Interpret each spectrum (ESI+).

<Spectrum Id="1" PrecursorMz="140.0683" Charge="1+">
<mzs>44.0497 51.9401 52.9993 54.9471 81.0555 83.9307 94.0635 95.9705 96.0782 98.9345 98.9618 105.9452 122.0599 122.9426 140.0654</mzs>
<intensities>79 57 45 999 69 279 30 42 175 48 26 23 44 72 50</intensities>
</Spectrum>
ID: Tentative composition C5H11NNaO2+. This spectrum alone may not be enough to confirm it. Some main peaks are unassigned, so the spectrum may be mixed.

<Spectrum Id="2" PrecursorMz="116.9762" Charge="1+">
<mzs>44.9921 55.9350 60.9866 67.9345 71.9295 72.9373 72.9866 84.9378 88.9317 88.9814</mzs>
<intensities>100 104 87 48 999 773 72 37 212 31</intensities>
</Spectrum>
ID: Likely inorganic or metal-containing ion. Estimated probability 0.80.

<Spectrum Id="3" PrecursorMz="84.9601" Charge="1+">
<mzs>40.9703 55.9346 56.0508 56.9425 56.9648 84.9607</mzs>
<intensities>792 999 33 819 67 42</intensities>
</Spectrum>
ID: Likely inorganic or metal-containing ion. Estimated probability 0.80.

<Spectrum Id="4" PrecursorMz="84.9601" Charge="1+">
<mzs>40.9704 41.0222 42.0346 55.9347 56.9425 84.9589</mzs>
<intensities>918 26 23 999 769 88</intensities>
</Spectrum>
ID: Likely inorganic or metal-containing ion. Estimated probability 0.80.

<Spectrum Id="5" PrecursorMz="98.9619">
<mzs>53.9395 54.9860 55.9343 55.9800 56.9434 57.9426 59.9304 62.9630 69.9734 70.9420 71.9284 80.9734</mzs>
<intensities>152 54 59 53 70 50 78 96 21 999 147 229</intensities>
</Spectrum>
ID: Likely inorganic or metal-containing ion. Estimated probability 0.80.

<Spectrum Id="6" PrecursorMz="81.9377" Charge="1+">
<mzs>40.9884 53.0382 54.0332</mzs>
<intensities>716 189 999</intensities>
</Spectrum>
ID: Likely inorganic or metal-containing ion. This scan alone may not settle the call. Estimated probability 0.78.

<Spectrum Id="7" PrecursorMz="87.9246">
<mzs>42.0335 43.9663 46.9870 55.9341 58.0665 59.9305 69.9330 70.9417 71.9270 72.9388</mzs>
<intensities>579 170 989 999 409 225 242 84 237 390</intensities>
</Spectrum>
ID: Likely inorganic or metal-containing ion. Estimated probability 0.80.

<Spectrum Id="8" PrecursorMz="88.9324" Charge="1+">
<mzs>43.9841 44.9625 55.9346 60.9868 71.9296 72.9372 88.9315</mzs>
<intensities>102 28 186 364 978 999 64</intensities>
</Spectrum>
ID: Likely inorganic or metal-containing ion. Estimated probability 0.80.

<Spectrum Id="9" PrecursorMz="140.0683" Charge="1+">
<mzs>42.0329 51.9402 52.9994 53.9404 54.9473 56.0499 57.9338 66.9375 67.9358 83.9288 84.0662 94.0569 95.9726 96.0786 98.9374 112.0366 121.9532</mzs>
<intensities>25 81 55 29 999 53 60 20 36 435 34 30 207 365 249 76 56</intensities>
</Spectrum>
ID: Neutral losses: CO2 to 96.0786. Small ions: 56.0499 C3H6N+. No formula scored well. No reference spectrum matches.

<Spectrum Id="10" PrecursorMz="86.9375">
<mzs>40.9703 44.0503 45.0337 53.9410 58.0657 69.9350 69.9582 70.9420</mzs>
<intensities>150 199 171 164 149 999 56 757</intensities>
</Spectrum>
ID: No formula scored well. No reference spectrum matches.

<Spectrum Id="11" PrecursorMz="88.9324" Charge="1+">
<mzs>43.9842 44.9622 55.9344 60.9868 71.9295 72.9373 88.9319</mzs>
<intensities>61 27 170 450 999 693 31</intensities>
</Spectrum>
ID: Likely inorganic or metal-containing ion. Estimated probability 0.80.

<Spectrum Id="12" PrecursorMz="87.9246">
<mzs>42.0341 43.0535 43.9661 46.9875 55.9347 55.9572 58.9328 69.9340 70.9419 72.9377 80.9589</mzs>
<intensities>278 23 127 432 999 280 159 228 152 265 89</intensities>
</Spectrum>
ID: Likely inorganic or metal-containing ion. Estimated probability 0.80.

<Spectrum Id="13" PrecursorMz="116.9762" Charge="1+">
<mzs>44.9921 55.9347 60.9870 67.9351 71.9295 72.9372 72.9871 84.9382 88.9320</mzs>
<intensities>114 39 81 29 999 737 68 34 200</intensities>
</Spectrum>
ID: Likely inorganic or metal-containing ion. Estimated probability 0.80.

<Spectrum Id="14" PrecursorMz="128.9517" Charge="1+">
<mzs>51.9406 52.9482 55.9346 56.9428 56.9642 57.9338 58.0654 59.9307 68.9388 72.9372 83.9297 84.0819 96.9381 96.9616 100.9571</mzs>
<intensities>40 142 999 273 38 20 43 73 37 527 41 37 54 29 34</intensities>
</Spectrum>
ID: Likely inorganic or metal-containing ion. Estimated probability 0.80.

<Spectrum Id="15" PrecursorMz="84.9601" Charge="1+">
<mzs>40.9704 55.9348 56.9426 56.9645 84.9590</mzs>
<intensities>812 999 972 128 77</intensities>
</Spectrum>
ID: Likely inorganic or metal-containing ion. Estimated probability 0.80.

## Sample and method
Sample origin: Homo sapiens
Acquired on: 6545 Q-TOF LC/MS
Study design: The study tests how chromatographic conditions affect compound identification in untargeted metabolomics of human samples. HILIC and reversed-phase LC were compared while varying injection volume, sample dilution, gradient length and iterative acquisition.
Sample metadata: dose: 20 uL injection
Dataset: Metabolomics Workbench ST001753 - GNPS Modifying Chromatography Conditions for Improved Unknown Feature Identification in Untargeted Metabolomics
